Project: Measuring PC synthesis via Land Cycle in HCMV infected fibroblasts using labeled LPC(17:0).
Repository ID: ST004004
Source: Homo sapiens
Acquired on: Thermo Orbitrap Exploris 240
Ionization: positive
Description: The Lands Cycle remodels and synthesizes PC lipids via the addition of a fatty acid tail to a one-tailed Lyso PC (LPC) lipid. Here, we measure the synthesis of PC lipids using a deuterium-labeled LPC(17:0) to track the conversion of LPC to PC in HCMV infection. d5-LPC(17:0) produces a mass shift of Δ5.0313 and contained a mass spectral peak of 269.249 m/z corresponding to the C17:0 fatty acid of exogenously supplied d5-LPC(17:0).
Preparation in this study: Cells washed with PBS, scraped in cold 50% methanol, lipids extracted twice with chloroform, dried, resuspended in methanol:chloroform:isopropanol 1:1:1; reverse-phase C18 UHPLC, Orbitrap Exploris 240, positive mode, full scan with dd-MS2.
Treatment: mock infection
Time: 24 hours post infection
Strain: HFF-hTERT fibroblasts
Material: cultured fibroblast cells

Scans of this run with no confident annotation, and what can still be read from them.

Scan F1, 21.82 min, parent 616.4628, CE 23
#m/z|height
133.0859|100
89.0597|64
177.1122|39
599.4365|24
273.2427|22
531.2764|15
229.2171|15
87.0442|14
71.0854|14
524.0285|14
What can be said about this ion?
[M+NH4]+ of C30H62O11; a weak lead is CCCCCCCCCCOCCOCCOCCOCCOCCOCCOCCOCCOCCOCCO or something close to it. Likely class: Organooxygen compounds.
Peaks:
  71.0854 C5H11+
  87.0442 C4H7O2+
  89.0597 C4H9O2+
  133.0859 C6H13O3+
  177.1122 C8H17O4+
  229.2171 C14H29O2+
  273.2427 C16H33O3+
  599.4365 C30H63O11+ (NH3 lost)
Possible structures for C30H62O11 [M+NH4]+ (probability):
  0.41 CCCCCCCCCCOCCOCCOCCOCCOCCOCCOCCOCCOCCOCCO
  0.05 CCCCCCCCCCC(O)COCCOCCOCCOCCOCCOCCOCCOCCOCCO
  0.54 not listed

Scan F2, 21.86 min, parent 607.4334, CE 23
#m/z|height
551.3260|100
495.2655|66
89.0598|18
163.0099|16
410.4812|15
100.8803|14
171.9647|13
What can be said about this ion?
Composition C34H64KO6+; not identified further. Another ion of the same compound would help confirm this. Some main peaks are unassigned, so the spectrum may be mixed.

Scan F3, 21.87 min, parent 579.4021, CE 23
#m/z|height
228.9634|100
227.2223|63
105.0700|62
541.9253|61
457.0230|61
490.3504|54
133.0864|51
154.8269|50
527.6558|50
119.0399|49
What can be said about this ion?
Ion formula probably C32H60KO6+. Another ion of the same compound would help confirm this.

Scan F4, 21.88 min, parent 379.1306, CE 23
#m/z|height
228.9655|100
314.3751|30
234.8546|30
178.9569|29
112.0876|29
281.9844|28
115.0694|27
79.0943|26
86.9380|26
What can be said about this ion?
Ion formula probably C21H24KO4+. Another ion of the same compound would help confirm this. Some main peaks are unassigned, so the spectrum may be mixed.

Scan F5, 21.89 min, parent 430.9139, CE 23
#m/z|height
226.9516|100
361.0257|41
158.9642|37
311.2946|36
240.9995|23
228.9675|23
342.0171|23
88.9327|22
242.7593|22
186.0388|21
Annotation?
Reads as inorganic or metal-containing ion. This scan alone may not settle the call.

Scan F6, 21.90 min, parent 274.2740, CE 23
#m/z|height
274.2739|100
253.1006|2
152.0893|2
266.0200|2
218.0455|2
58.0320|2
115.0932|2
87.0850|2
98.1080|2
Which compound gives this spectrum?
Ion formula probably C16H36NO2+.

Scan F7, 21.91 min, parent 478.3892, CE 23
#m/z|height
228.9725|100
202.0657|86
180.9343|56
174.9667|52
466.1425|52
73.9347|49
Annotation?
Ion formula probably C29H52NO4+. This scan alone may not settle the call. Some main peaks are unassigned, so the spectrum may be mixed. The spectrum may be mixed.

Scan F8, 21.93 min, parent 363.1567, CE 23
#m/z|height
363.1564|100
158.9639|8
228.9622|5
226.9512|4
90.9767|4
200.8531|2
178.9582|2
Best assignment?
Ion formula probably C21H24NaO4+. Another ion of the same compound would help confirm this.

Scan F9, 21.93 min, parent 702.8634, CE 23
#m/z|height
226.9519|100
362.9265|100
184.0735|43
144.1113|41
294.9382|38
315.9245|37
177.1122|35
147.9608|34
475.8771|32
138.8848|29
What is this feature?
Probably not a sample metabolite as such: salt cluster ion, C10O10F15Na6+. This scan alone may not settle the call.

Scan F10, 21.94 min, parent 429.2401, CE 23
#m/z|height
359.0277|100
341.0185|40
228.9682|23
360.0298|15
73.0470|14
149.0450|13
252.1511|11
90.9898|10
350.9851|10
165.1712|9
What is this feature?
Reads as siloxane background ion.

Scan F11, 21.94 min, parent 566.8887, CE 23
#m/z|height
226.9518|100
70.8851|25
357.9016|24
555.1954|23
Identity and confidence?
Reads as inorganic or metal-containing ion.

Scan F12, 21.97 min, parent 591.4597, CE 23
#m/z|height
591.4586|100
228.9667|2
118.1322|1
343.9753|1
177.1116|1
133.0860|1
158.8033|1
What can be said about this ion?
Composition C34H64NaO6+; not identified further. Another ion of the same compound would help confirm this.

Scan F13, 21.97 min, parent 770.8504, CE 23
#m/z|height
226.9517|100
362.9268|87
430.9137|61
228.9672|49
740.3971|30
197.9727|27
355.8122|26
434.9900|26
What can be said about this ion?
Probably not a sample metabolite as such: salt cluster ion, C11H7O18F6Na10+.

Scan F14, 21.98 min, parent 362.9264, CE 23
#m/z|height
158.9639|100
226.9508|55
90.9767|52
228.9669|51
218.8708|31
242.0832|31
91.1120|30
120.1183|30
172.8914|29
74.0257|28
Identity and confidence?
Reads as inorganic or metal-containing ion. The spectrum may be mixed.

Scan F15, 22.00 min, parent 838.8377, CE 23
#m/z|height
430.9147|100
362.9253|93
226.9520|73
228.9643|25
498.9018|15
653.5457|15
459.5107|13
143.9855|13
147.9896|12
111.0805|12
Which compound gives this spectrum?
Probably not a sample metabolite as such: salt cluster ion, C12H8O20F6Na11+.
